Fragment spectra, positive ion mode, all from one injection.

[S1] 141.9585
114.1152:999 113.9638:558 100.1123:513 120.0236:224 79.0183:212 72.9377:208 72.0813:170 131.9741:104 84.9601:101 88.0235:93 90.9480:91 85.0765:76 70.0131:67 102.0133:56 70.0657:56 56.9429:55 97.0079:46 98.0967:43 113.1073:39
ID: Reads as iron adduct ion (FeC3H4NO2+). (p = 0.97). RT = 193 s

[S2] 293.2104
259.1535:999 123.0805:928[C8H11O+] 241.1432:825 99.0443:794[C5H7O2+] 203.1275:609 109.1013:590[C8H13+] 139.1117:500[C9H15O+] 107.0858:488[C8H11+] 121.1012:467[C9H13+] 149.0960:460[C10H13O+] 90.9771:447 81.0704:419[C6H9+] 135.0803:362[C9H11O+] 275.1998:358 147.1166:355[C11H15+] 153.0907:341[C9H13O2+] 93.0703:335[C7H9+] 125.0960:330[C8H13O+] 95.0859:312[C7H11+] 119.0855:304[C9H11+] 109.0649:304[C7H9O+] 135.1167:280[C10H15+] 229.0743:269 133.1011:258[C10H13+] 105.0701:256[C8H9+] 159.1164:251[C12H15+] 127.1117:244[C8H15O+] 165.1273:242[C11H17O+] 177.1272:236[C12H17O+] 137.0961:227[C9H13O+] 161.0958:227[C11H13O+] 69.0705:226[C5H9+] 149.1323:222[C11H17+] 83.0496:214[C5H7O+] 99.0808:206[C6H11O+] 199.1476:199[C15H19+ (loss of C3H10O3)]
ID: Composition C18H29O3+; not identified further. (p = 1.00). RT = 193 s

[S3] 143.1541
114.1153:999 100.1124:709[C6H14N+ (loss of C2H5N)] 84.9602:651 120.0236:280 72.0814:252[C4H10N+ (loss of C4H9N)] 121.9662:195 79.0184:165 143.1541:140[precursor] 85.0765:106[C4H9N2+ (loss of C4H10)] 122.0193:104 102.9705:90 115.1186:78 70.0132:59 97.0079:58 103.9558:57 88.0236:55 98.0967:53[C6H12N+ (loss of C2H7N)] 102.0133:52 58.0659:52[C3H8N+ (loss of C5H11N)] 55.0550:52[C4H7+ (loss of C4H12N2)] 101.1158:44 56.9655:35 86.0969:34 81.0703:32
ID: Likely formula C8H18N2 ([M+H]+, ion C8H19N2+). (p = 0.74). RT = 193 s

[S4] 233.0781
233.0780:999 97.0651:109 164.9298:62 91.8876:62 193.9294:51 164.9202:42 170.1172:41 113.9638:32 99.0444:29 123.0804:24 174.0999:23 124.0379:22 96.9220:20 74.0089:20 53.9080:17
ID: Composition C11H14NaO4+; not identified further. A better scan would help confirm this. RT = 194 s

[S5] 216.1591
198.1486:999[C11H20NO2+ (loss of H2O)] 135.1167:292[C10H15+ (loss of CH7NO3)] 80.9483:237 152.1432:193[C10H18N+ (loss of CH2O2 + H2O)] 109.1013:185[C8H13+] 153.1273:172[C10H17O+ (loss of CH5NO2)] 199.1521:153 180.1382:140[C11H18NO+ (loss of 2 H2O)] 173.1170:111[C9H17O3+ (loss of C2H5N)] 172.1329:103[C9H18NO2+ (loss of C2H4O)] 69.0704:93[C5H9+] 176.9717:87 107.0858:78[C8H11+] 95.0859:76[C7H11+] 67.0548:74[C5H7+] 155.1066:72[C9H15O2+ (loss of C2H7NO)] 97.0651:71[C6H9O+] 81.0703:65[C6H9+] 128.9508:61 137.0956:53[C9H13O+ (loss of C2H9NO2)] 163.1115:49[C11H15O+ (loss of 2 H2O + NH3)] 200.1279:49[C10H18NO3+ (loss of CH4)] 170.1539:45[C10H20NO+ (loss of CH2O2)] 159.1168:41 181.1224:38 100.0760:36 152.9737:35 71.0498:33 121.1013:31
ID: Likely formula C11H21NO3 ([M+H]+, ion C11H22NO3+). (p = 0.86). RT = 195 s.
Possible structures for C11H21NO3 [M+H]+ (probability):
11-amino-11-oxoundecanoic acid, NC(=O)CCCCCCCCCC(=O)O (in silico) 17%
none of these 83%

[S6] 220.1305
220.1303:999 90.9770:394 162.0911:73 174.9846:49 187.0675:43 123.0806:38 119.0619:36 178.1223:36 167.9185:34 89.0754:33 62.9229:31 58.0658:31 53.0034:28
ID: Likely inorganic or metal-containing ion. A better scan would help confirm this. (p = 0.78). RT = 196 s

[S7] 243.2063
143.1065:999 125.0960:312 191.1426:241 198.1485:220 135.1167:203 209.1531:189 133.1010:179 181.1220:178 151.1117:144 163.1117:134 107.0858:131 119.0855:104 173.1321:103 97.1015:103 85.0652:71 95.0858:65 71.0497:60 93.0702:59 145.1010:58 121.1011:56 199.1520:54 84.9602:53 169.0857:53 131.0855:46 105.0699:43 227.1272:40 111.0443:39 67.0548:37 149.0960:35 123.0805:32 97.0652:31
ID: Losses from the precursor: C2H7N to 198.1485. Small ions: 143.1065 C8H15O2+, 135.1167 C10H15+, 125.0960 C8H13O+, 121.1011 C9H13+, 97.1015 C7H13+, 95.0858 C7H11+, 85.0652 C5H9O+, 71.0497 C4H7O+. Formula candidates: C13H27N2O2+ (65% of fragment height). RT = 196 s

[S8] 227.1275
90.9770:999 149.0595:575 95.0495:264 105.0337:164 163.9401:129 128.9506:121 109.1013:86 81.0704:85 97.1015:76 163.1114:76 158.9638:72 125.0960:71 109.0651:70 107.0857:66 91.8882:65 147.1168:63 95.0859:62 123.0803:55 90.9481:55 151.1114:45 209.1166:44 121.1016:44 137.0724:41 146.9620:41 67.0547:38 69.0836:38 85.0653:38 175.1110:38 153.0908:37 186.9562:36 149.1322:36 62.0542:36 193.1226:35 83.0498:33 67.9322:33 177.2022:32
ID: Composition C12H19O4+; not identified further. May be an in-source fragment. Much of the strong signal is not assigned to this ion. RT = 196 s

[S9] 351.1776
235.0937:999[C11H16NaO4+] 351.1790:516[precursor] 217.0812:316 293.1359:298[C14H22NaO5+ (loss of C3H6O)] 236.0969:181 80.9483:117 277.1044:117[C13H18NaO5+ (loss of C4H10O)] 90.9771:113 99.0443:98[C5H7O2+] 95.0858:90[C7H11+] 93.0699:69[C7H9+] 181.8069:68 294.1375:65 109.0653:61[C7H9O+] 287.2644:58 96.0580:57 132.1102:57 71.9673:56 109.9430:54 54.0710:46 61.9663:44 51.9435:40
ID: Ion formula probably C17H28NaO6+. A better scan would help confirm this. (p = 0.86). RT = 197 s

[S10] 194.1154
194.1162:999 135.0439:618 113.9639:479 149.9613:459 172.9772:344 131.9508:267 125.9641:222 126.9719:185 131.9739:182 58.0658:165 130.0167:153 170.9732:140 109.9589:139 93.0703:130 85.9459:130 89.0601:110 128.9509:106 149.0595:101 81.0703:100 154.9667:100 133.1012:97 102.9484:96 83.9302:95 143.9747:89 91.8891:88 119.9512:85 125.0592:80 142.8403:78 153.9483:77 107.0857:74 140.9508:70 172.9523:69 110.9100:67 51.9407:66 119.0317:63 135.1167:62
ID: Likely inorganic or metal-containing ion. A better scan would help confirm this. (p = 0.78). RT = 197 s

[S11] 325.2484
154.1224:999[C9H16NO+] 171.1490:689[C9H19N2O+] 109.1013:124[C8H13+] 155.1258:111 123.0804:105[C8H11O+] 325.2477:90[precursor] 172.1523:88 125.0961:72[C8H13O+] 107.0858:68[C8H11+] 291.1956:67 149.0960:65[C10H13O+] 133.1012:62[C10H13+] 137.0958:58[C9H13O+] 109.0651:58[C7H9O+] 93.0703:55[C7H9+] 303.9203:54 137.0596:53[C8H9O2+] 81.0704:49[C6H9+] 266.1515:49 105.0700:48[C8H9+] 96.9190:47 80.9483:42 274.2741:40 59.0499:40 69.0705:36 79.0546:36
ID: Likely formula C18H32N2O3 ([M+H]+, ion C18H33N2O3+). (p = 0.89). RT = 198 s

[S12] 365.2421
194.1149:999[C9H17NNaO2+] 90.9771:131 195.1179:127 219.0602:63 290.8138:44 169.9480:44 349.1990:42 172.1650:39 337.1654:39 107.0859:37 80.9482:33
ID: Ion formula probably C18H34N2NaO4+. (p = 0.81). RT = 198 s

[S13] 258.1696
155.1063:999[C9H15O2+] 86.0604:590[C4H8NO+] 137.0959:424[C9H13O+] 104.0708:368[C4H10NO2+] 95.0860:362[C7H11+] 240.1591:288[C13H22NO3+ (loss of H2O)] 87.0445:167[C4H7O2+] 109.1014:150[C8H13+] 258.1696:141[precursor] 119.0857:129[C9H11+] 222.1486:116[C13H20NO2+ (loss of 2 H2O)] 113.0599:105[C6H9O2+] 154.1223:99[C9H16NO+] 69.0342:94[C4H5O+] 156.1100:92 225.1482:87 62.9823:76 250.7549:71 86.0970:65[C5H12N+] 95.0885:64 148.8540:63 91.8880:63 84.9597:56 69.0704:53[C5H9+]
ID: Likely formula C13H23NO4 ([M+H]+, ion C13H24NO4+). (p = 0.86). RT = 199 s

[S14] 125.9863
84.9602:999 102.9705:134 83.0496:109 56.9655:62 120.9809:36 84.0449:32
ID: Reads as calcium adduct ion (CaC3H4NO2+). (p = 0.65). RT = 199 s

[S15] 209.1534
149.0595:999 105.0337:535[C7H5O+] 165.1272:247[C11H17O+ (loss of C2H4O)] 99.0444:168[C5H7O2+] 109.1013:158[C8H13+] 99.0808:150[C6H11O+] 153.0908:148[C9H13O2+ (loss of C4H8)] 209.1533:132[precursor] 93.0702:103[C7H9+] 133.1011:87[C10H13+ (loss of C3H8O2)] 121.1012:70[C9H13+ (loss of C4H8O2)] 71.0497:63[C4H7O+] 151.1114:61[C10H15O+ (loss of C3H6O)] 107.0857:58[C8H11+] 80.9483:58 83.0496:52[C5H7O+] 95.0495:49[C6H7O+] 111.0806:48[C7H11O+ (loss of C6H10O)] 109.0649:48[C7H9O+] 84.9601:45 127.0753:43[C7H11O2+ (loss of C6H10)] 119.0856:40 81.0703:39 149.1323:38 139.1228:36 146.0295:35 149.0960:34 147.1166:33 173.1322:33 123.0805:33 81.0340:33 167.1543:32 135.0804:30
ID: Likely formula C13H20O2 ([M+H]+, ion C13H21O2+). (p = 0.88). RT = 200 s

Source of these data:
Species: Homo sapiens
MS platform: Q Exactive
Study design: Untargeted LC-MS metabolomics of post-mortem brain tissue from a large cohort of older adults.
This injection: material: brain tissue
Title: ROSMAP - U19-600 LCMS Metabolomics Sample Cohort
